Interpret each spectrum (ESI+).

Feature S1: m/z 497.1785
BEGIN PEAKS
mz:497.1787 int:100 "C25H30NaO9+ (precursor)"
mz:261.1104 int:44
mz:277.0695 int:12
mz:285.0665 int:11
mz:133.0880 int:5 "C6H13O3+"
mz:149.0608 int:5 "C9H9O2+"
mz:215.0231 int:4
mz:303.0309 int:4
mz:313.0949 int:4 "C14H17O8+"
mz:262.1109 int:3
mz:221.1491 int:3 "C12H22NaO2+"
mz:163.0753 int:3 "C10H11O2+"
mz:267.0522 int:3 "C12H11O7+"
mz:129.0521 int:3 "C4H10NaO3+"
mz:283.1762 int:3
mz:179.0034 int:3
mz:495.2582 int:3
mz:197.0118 int:3
mz:305.0317 int:3 "C14H9O8+"
mz:381.0931 int:3 "C19H18NaO7+"
mz:369.1945 int:3
mz:111.1184 int:2 "C8H15+"
mz:371.0722 int:2 "C17H16NaO8+"
mz:191.1046 int:2 "C10H16NaO2+"
mz:105.0320 int:2
mz:495.1999 int:2
mz:109.1033 int:2 "C8H13+"
mz:261.0663 int:2
mz:183.0967 int:2
mz:239.1526 int:2
END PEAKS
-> Likely formula C25H30O9 ([M+Na]+, ion C25H30NaO9+). Class: Benzene and substituted derivatives. This scan alone may not settle the call. RT 5.6 min.

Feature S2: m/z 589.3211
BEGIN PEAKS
mz:227.1284 int:100 "C12H19O4+"
mz:189.1122 int:59 "C9H17O4+"
mz:401.2175 int:58 "C20H33O8+"
mz:213.1121 int:56 "C11H17O4+"
mz:383.2068 int:48 "C20H31O7+"
mz:397.2213 int:37 "C21H33O7+"
mz:415.2328 int:37 "C21H35O8+"
mz:125.0966 int:35 "C8H13O+"
mz:571.3093 int:24 "C29H47O11+ (loss of H2O)"
mz:171.1021 int:24 "C9H15O3+"
mz:153.0909 int:18 "C9H13O2+"
mz:157.0866 int:18 "C8H13O3+"
mz:553.2991 int:17 "C29H45O10+ (loss of 2 H2O)"
mz:175.0966 int:15 "C8H15O4+"
mz:97.1015 int:14 "C7H13+"
mz:402.2182 int:14
mz:245.1375 int:14 "C12H21O5+"
mz:228.1317 int:14
mz:365.1975 int:13 "C20H29O6+"
mz:384.2121 int:12
mz:535.2917 int:11 "C29H43O9+ (loss of 3 H2O)"
mz:111.0801 int:10 "C7H11O+"
mz:139.0771 int:10 "C8H11O2+"
mz:398.2275 int:8
mz:572.3179 int:8
mz:133.0861 int:8 "C6H13O3+"
mz:214.1134 int:7
mz:554.2999 int:7
mz:83.0864 int:6 "C6H11+"
mz:231.1219 int:6 "C11H19O5+"
mz:416.2414 int:6
mz:337.1061 int:6
mz:379.2110 int:5 "C21H31O6+"
mz:403.2256 int:5
mz:190.1161 int:4
mz:371.2099 int:4 "C19H31O7+"
END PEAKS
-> Ion formula probably C29H49O12+. RT 5.6 min.

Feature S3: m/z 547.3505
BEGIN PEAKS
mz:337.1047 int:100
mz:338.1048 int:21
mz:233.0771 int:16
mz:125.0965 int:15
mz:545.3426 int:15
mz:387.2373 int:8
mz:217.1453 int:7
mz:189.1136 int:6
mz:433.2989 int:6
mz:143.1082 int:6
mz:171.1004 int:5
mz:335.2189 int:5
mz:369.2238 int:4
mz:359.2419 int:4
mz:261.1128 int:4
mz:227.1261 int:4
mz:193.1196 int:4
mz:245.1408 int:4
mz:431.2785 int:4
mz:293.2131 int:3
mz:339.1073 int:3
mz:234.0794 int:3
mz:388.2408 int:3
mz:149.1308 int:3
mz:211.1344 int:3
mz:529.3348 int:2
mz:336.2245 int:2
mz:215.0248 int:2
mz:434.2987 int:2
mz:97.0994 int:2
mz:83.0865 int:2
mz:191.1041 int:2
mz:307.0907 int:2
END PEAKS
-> Ion formula probably C28H51O10+. This scan alone may not settle the call. Much of the strong signal is not assigned to this ion. RT 5.6 min.

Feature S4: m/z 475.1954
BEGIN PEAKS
mz:149.0594 int:100 "C9H9O2+"
mz:105.0333 int:27 "C7H5O+"
mz:163.0753 int:13 "C10H11O2+"
mz:150.0633 int:12
mz:193.0864 int:8 "C11H13O3+"
mz:257.0991 int:6 "C19H13O+"
mz:473.3032 int:6
mz:149.0219 int:3
mz:233.0777 int:3
mz:361.1251 int:3
mz:473.2557 int:3
mz:355.1721 int:3
mz:429.3300 int:3
mz:258.1030 int:2
mz:215.0238 int:2
mz:261.1090 int:2
mz:263.0772 int:2
mz:415.1792 int:2
mz:163.1140 int:2
END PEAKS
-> Likely formula C25H30O9 ([M+H]+, ion C25H31O9+). Class: Benzene and substituted derivatives. Another ion of the same compound would help confirm this. RT 5.7 min.

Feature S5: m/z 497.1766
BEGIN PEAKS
mz:497.1768 int:100 "C25H30NaO9+ (precursor)"
mz:277.0675 int:22 "C12H14NaO6+"
mz:233.0773 int:15 "C11H14NaO4+"
mz:381.0942 int:14 "C19H18NaO7+"
mz:129.0518 int:9 "C4H10NaO3+"
mz:261.1096 int:8
mz:375.1425 int:4
mz:382.0970 int:3
mz:234.0808 int:3
mz:278.0716 int:3
mz:105.0331 int:1
mz:285.0613 int:1
mz:163.0761 int:1 "C10H11O2+"
mz:376.1429 int:1
mz:135.1183 int:1 "C10H15+"
mz:133.0867 int:1 "C6H13O3+"
mz:305.0974 int:1 "C14H18NaO6+"
mz:215.0210 int:1 "C8H7O7+"
mz:495.2855 int:1
mz:233.0362 int:1
mz:262.1095 int:1
mz:267.0526 int:1
mz:494.2633 int:1
mz:130.0551 int:1
mz:149.0600 int:1
mz:197.0166 int:1
mz:161.0380 int:1
mz:313.0994 int:1
mz:177.1137 int:1
mz:279.0729 int:1
mz:495.2388 int:1
END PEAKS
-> Likely formula C25H30O9 ([M+Na]+, ion C25H30NaO9+). Class: Benzene and substituted derivatives. RT 5.7 min.

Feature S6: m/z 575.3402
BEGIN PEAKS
mz:227.1274 int:100 "C12H19O4+"
mz:337.1040 int:93
mz:189.1122 int:85 "C9H17O4+"
mz:387.2364 int:85 "C20H35O7+"
mz:125.0960 int:76 "C8H13O+"
mz:369.2264 int:55 "C20H33O6+"
mz:261.1086 int:54
mz:171.1005 int:51 "C9H15O3+"
mz:415.2325 int:37 "C21H35O8+"
mz:245.1373 int:35 "C12H21O5+"
mz:557.3291 int:28 "C29H49O10+ (loss of H2O)"
mz:365.1353 int:26
mz:539.3201 int:23 "C29H47O9+ (loss of 2 H2O)"
mz:397.2203 int:20 "C21H33O7+"
mz:97.1012 int:19 "C7H13+"
mz:388.2408 int:19
mz:338.1064 int:17
mz:153.0899 int:14 "C9H13O2+"
mz:228.1315 int:14
mz:370.2305 int:14
mz:416.2323 int:13
mz:558.3331 int:12
mz:143.1055 int:12 "C8H15O2+"
mz:295.1899 int:12 "C17H27O4+"
mz:107.0850 int:10 "C8H11+"
mz:190.1145 int:9
mz:262.1116 int:7
mz:366.1398 int:7
mz:540.3241 int:7
mz:335.2194 int:6 "C20H31O4+"
mz:172.1065 int:6
mz:277.1789 int:6 "C17H25O3+"
mz:126.0996 int:6
mz:135.0804 int:5 "C9H11O+"
mz:313.1983 int:5
mz:229.1375 int:4
END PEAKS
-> Ion formula probably C29H51O11+. RT 5.7 min.

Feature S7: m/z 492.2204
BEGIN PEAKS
mz:163.0740 int:100 "C10H11O2+"
mz:277.0670 int:54
mz:105.0333 int:44 "C7H5O+"
mz:149.0595 int:37 "C9H9O2+"
mz:149.0240 int:35 "C8H5O3+"
mz:489.2817 int:19
mz:215.0236 int:18
mz:489.3200 int:17
mz:381.0941 int:17
mz:164.0812 int:15
mz:129.0509 int:14
mz:375.1433 int:14 "C20H23O7+"
mz:261.1109 int:13 "C15H17O4+"
mz:133.1011 int:11 "C10H13+"
mz:233.0816 int:11 "C13H13O4+"
mz:125.0934 int:10
mz:490.2958 int:10
mz:285.0594 int:10 "C12H13O8+"
mz:197.0112 int:10
mz:295.1180 int:9 "C15H19O6+"
mz:335.1908 int:9
mz:233.1129 int:8
mz:149.0977 int:8 "C10H13O+"
mz:303.0327 int:8
mz:179.0027 int:7
mz:193.0863 int:7 "C11H13O3+"
mz:267.0532 int:7
mz:95.0858 int:7 "C7H11+"
mz:371.0800 int:7
mz:235.1255 int:7
mz:150.0634 int:6
mz:393.1986 int:6
END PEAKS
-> Likely formula C25H30O9 ([M+NH4]+, ion C25H34NO9+). Class: Benzene and substituted derivatives. Another ion of the same compound would help confirm this. RT 5.7 min.

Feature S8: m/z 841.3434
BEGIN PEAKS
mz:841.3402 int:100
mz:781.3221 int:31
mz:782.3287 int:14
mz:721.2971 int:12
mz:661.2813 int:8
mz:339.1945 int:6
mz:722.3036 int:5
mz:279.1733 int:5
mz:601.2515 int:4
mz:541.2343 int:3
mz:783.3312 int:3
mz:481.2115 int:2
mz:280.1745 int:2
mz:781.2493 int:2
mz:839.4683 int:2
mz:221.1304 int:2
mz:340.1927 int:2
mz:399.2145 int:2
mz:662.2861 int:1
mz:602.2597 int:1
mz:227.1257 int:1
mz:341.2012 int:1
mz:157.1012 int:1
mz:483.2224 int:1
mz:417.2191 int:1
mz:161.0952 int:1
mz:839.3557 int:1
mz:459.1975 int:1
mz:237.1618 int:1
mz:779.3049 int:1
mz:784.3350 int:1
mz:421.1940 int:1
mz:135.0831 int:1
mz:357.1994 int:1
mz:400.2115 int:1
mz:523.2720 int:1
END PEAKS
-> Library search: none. Formula: undetermined. Losses from the precursor: C2H4O2 to 781.3221, C6H12O6 to 661.2813. RT 5.8 min.

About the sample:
Organism: Homo sapiens
Acquired on: maXis
Preparation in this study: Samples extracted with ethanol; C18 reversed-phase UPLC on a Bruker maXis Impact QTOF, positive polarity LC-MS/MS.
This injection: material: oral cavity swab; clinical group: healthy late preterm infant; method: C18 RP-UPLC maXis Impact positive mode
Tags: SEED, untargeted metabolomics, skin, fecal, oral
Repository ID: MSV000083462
